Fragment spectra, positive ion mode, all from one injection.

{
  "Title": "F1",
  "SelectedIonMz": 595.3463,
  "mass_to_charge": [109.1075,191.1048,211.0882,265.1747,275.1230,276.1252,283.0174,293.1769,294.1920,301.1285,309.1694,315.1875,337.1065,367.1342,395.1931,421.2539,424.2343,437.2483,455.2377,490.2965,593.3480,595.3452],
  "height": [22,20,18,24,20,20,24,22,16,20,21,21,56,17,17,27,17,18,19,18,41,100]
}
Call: No confident match or formula. tR 322 s.

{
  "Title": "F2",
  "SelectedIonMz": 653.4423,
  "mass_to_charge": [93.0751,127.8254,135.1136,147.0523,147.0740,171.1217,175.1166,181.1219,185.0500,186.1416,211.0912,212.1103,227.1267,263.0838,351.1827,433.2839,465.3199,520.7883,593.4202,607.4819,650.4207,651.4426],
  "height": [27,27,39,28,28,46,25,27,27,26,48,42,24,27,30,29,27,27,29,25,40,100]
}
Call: Mass differences fit C2H4O2 to 593.4202. tR 443 s.

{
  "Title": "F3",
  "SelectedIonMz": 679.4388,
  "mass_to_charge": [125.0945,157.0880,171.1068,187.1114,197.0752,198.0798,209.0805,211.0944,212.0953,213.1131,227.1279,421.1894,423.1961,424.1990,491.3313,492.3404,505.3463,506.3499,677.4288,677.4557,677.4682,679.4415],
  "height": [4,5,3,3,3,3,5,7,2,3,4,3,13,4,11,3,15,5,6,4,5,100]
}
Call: No annotation. tR 451 s.

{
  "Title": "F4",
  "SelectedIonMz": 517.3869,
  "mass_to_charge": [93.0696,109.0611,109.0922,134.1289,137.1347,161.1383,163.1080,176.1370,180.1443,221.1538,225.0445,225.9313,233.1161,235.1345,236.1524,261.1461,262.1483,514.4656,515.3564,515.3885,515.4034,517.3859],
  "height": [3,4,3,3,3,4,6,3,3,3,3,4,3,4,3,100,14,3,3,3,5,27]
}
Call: C30H54NaO5+; most likely C30H54O5 as [M+Na]+. No structure assigned. A better scan would help confirm this. Confidence 0.92. tR 476 s.
Fragment ions: 517.3859 precursor; 261.1461 C14H22NaO3+

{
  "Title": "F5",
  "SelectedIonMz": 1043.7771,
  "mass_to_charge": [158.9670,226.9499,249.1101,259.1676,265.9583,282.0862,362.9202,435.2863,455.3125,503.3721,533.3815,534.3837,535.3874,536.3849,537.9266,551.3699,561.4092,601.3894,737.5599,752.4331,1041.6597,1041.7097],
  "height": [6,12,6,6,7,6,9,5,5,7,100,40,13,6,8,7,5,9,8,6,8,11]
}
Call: Best ion formula, uncertain: C61H108N2O9P+. Some main peaks are unassigned, so the spectrum may be mixed. tR 483 s.

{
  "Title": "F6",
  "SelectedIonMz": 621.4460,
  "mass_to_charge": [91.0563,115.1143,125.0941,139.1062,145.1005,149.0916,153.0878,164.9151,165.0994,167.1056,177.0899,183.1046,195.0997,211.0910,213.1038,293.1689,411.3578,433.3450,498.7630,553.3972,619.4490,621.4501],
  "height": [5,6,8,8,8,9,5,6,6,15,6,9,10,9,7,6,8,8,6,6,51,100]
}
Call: By mass alone: 149.0916 C5H13N2O3+, 145.1005 C11H13+. tR 523 s.

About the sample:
Source given for the study: Homo sapiens
Instrument: maXis
Study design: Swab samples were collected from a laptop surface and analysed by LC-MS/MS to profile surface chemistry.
Preparation in this study: Swabs of laptop surface extracted and analysed by LC-MS/MS on a Bruker maXis instrument.
This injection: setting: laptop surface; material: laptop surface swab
Study: laptop v3
